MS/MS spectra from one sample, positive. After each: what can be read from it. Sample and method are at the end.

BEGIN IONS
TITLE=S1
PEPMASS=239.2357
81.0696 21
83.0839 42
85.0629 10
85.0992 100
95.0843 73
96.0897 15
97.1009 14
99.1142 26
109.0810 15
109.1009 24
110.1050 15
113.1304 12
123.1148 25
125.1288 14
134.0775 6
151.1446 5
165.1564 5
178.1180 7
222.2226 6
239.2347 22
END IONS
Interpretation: Best ion formula, uncertain: C16H31O+. Another ion of the same compound would help confirm this. Some main peaks are unassigned, so the spectrum may be mixed. It comes off at 458 s.

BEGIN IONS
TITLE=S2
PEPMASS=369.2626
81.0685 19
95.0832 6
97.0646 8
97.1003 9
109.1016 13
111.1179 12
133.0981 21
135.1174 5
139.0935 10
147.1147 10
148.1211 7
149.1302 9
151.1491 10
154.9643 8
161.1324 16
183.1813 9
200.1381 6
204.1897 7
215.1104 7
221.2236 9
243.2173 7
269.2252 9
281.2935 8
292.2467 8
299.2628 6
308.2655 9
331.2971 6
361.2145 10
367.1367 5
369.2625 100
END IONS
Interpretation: Best ion formula, uncertain: C21H37O5+. It comes off at 422 s.

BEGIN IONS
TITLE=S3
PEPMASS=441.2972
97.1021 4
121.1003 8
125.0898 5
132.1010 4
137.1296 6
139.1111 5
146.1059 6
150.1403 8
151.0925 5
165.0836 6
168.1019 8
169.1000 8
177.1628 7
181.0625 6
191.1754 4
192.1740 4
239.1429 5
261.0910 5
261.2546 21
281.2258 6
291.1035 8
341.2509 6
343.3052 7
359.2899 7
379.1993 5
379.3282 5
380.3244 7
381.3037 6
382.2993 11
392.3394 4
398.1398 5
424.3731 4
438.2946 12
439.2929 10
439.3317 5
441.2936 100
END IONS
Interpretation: Small ions: 169.1000 C13H13+, 168.1019 C9H14NO2+, 139.1111 C9H15O+, 121.1003 C9H13+. It comes off at 443 s.

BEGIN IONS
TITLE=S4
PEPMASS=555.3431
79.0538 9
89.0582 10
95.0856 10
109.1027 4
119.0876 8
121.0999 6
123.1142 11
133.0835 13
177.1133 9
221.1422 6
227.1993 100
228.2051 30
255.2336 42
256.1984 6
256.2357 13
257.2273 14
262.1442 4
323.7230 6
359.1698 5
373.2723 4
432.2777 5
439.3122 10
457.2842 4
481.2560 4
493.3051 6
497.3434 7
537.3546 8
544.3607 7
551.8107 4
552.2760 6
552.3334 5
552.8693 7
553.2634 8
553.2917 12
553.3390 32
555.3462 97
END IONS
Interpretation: Small ions: 121.0999 C9H13+, 95.0856 C7H11+, 89.0582 C4H9O2+, 79.0538 C6H7+. It comes off at 408 s.

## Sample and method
Organism: Homo sapiens
MS platform: maXis
Study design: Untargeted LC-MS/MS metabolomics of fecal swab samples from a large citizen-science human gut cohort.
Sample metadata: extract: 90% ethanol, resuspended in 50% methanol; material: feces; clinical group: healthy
Study: AmericanGut3K dataset
Accession: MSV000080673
